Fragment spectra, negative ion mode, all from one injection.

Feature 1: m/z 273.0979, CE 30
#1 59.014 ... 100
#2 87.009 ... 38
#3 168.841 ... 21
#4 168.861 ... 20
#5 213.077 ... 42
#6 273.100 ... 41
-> Losses from the precursor: C2H4O2 to 213.077. Best ion formula, uncertain: C12H17O7-. The spectrum may be mixed. It comes off at 18.4 min.

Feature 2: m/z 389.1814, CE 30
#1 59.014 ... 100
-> Best ion formula, uncertain: C18H29O9-. The spectrum may be mixed. It comes off at 18.4 min.

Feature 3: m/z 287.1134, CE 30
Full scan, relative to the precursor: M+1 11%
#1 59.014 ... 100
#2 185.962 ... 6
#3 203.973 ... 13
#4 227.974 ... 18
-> Best ion formula, uncertain: C13H19O7-. It comes off at 18.4 min.

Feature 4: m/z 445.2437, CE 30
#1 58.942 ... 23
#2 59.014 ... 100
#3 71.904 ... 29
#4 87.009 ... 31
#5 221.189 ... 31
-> Best ion formula, uncertain: C22H37O9-. The spectrum may be mixed. It comes off at 18.4 min.

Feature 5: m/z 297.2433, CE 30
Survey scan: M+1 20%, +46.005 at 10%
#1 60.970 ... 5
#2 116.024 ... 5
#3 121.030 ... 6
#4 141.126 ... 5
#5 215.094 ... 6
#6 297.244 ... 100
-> Best ion formula, uncertain: C18H33O3-. This scan alone may not settle the call. It comes off at 18.4 min.

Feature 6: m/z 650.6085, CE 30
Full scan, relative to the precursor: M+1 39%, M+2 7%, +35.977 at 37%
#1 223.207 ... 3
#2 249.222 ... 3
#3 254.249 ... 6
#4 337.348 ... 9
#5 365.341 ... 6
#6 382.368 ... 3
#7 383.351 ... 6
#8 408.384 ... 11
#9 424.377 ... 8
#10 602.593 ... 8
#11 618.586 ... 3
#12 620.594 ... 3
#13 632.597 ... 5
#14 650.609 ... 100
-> Fragments: 408.384 C26H50NO2-, 337.348 C23H45O-, 254.249 C16H32NO-. C41H80NO4-; most likely C41H81NO4 as [M-H]-. No structure assigned. It comes off at 18.4 min.

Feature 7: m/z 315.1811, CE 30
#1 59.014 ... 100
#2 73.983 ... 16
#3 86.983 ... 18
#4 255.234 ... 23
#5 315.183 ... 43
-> Best ion formula, uncertain: C16H27O6-. The spectrum may be mixed. It comes off at 18.4 min.

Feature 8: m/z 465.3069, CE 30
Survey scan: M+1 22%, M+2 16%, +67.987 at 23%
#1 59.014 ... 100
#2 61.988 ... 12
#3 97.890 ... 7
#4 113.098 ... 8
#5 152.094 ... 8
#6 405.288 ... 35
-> No formula scored well. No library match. It comes off at 18.4 min.

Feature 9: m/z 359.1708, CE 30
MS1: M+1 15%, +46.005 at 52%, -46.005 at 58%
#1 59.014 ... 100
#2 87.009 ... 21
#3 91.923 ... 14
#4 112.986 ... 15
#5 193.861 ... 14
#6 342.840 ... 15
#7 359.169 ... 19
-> Main product ions: 87.009 C3H3O3-, 59.014 C2H3O2-. Best ion formula, uncertain: C17H27O8-. It comes off at 18.4 min.

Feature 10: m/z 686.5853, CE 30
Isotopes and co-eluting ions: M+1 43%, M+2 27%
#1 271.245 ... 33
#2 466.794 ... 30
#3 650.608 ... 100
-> Probably Cer 41:1;O3, C41H81NO4, as [M+Cl]-. Another ion of the same compound would help confirm this. It comes off at 18.4 min.

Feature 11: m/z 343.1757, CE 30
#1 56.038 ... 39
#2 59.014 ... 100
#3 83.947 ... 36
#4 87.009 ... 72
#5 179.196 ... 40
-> Fragments: 87.009 C3H3O3-, 59.014 C2H3O2-. Best ion formula, uncertain: C17H27O7-. The spectrum may be mixed. It comes off at 18.4 min.

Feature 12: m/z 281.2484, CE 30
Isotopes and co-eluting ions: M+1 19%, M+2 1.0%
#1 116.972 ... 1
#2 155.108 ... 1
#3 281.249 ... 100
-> Best ion formula, uncertain: C18H33O2-. This scan alone may not settle the call. It comes off at 18.4 min.

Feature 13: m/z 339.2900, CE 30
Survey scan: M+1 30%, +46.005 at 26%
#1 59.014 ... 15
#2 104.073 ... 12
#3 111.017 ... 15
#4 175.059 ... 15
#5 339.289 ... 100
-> Best ion formula, uncertain: C21H39O3-. This scan alone may not settle the call. It comes off at 18.4 min.

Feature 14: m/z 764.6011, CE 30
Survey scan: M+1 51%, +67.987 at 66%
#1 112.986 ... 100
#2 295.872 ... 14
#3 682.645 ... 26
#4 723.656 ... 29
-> Probably Cer 41:1;O3, C41H81NO4, as [M+CF3COO]-. Another ion of the same compound would help confirm this. It comes off at 18.4 min.

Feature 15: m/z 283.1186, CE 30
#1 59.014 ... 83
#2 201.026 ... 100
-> Best ion formula, uncertain: C14H19O6-. Another ion of the same compound would help confirm this. The spectrum may be mixed. It comes off at 18.4 min.

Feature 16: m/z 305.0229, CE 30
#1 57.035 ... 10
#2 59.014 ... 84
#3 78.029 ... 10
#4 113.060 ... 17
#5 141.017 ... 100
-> Likely salt cluster ion: C8H12O8Na3-. The spectrum may be mixed. It comes off at 18.4 min.

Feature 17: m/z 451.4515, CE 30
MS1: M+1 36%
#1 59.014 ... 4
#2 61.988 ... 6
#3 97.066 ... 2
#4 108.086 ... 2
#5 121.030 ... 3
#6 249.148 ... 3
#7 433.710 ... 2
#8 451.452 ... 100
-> Peaks explained: 97.066 C6H9O-, 59.014 C2H3O2-. The ion is C30H59O2-. It comes off at 18.4 min.

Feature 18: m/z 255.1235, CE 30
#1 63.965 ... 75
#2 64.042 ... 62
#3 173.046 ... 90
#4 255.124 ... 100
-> Best ion formula, uncertain: C13H19O5-. This scan alone may not settle the call. The spectrum may be mixed. It comes off at 18.4 min.

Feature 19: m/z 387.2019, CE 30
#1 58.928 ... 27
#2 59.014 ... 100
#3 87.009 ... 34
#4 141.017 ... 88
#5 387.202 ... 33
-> Peaks explained: 87.009 C3H3O3-, 59.014 C2H3O2-. Best ion formula, uncertain: C19H31O8-. The spectrum may be mixed. It comes off at 18.4 min.

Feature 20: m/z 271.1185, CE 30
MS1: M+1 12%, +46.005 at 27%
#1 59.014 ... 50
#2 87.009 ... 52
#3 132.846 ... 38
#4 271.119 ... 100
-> Best ion formula, uncertain: C13H19O6-. It comes off at 18.4 min.

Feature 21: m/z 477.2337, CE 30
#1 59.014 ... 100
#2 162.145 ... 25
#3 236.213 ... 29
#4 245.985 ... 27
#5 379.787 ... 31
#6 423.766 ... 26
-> Best ion formula, uncertain: C22H37O11-. This scan alone may not settle the call. The spectrum may be mixed. It comes off at 18.4 min.

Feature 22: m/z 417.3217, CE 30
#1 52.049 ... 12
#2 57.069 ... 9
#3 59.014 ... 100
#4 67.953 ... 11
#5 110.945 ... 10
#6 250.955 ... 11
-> Best ion formula, uncertain: C23H45O6-. The spectrum may be mixed. It comes off at 18.4 min.

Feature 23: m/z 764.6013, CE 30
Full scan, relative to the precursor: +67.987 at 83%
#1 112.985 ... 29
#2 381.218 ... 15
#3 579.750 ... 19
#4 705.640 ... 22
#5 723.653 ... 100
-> The ion is C43H81F3NO6-. Another ion of the same compound would help confirm this. Some main peaks are unassigned, so the spectrum may be mixed. It comes off at 18.4 min.

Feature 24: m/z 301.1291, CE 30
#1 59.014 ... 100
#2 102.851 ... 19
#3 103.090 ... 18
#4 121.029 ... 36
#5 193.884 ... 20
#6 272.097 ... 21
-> The ion is C14H21O7-. This scan alone may not settle the call. The spectrum may be mixed. It comes off at 18.4 min.

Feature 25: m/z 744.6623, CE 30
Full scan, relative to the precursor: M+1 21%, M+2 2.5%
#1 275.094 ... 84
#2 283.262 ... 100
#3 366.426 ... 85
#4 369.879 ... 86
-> Best ion formula, uncertain: C44H88NO7-. What was isolated is the M+2 isotope of that ion. It comes off at 18.4 min.

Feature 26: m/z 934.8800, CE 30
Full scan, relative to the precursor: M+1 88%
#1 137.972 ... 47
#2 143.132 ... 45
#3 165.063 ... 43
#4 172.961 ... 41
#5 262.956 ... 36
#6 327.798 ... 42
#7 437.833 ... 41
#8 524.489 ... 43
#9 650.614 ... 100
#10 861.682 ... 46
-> Best ion formula, uncertain: C59H116NO6-. This scan alone may not settle the call. Some main peaks are unassigned, so the spectrum may be mixed. It comes off at 18.4 min.

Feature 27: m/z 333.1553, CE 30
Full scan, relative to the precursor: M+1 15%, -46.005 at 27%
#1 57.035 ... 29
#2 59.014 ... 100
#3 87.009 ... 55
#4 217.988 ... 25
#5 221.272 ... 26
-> Best ion formula, uncertain: C15H25O8-. It comes off at 18.4 min.

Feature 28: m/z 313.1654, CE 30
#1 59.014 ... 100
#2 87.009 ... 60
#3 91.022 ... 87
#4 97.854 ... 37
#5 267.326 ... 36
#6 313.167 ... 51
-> Best ion formula, uncertain: C16H25O6-. This scan alone may not settle the call. The spectrum may be mixed. It comes off at 18.4 min.

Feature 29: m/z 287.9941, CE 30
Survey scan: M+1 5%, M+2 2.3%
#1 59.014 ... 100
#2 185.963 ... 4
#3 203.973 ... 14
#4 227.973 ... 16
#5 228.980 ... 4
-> Losses from the precursor: C2H4O2 to 227.973. Formula candidates: C8H8N3O5P2- (score 0.41, explains 90%). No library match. It comes off at 18.4 min.

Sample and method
Organism: Caenorhabditis elegans
Instrument: Thermo Orbitrap ID-X Tribrid
Study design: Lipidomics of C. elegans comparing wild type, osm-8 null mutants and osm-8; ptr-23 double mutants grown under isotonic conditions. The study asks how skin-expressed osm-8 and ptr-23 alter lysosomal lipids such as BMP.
Time: day 1 adult
Genotype: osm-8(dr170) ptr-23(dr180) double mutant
Method: negative mode lipidomics, C18
Medium: NGM plates with OP50, 51 mM NaCl
Material: whole worms (day 1 adults)
Project: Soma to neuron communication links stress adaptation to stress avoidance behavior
